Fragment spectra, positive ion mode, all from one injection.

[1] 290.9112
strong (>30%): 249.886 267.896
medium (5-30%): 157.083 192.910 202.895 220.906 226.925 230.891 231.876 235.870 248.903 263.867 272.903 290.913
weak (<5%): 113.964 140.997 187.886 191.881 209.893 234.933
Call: Likely inorganic or metal-containing ion. (p = 0.80). RT = 878 s

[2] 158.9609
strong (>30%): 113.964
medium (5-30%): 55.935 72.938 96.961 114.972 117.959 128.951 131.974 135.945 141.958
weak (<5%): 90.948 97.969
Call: Likely inorganic or metal-containing ion. (p = 0.80). RT = 878 s

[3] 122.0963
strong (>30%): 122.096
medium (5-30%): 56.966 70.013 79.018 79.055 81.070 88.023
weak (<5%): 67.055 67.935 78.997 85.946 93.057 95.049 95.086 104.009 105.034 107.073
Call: Ion formula C8H12N+; adduct and structure open. This scan alone may not settle the call. RT = 878 s

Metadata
Listed for the study as a whole: Bacteria, Fungi
Acquired on: Q Exactive Plus
Preparation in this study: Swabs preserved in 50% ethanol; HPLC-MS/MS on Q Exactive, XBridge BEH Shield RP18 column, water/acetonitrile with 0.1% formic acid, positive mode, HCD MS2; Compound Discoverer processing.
Material: building material coupon swab
Setting: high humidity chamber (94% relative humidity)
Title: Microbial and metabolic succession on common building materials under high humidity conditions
Keywords: metabolomics, built environment
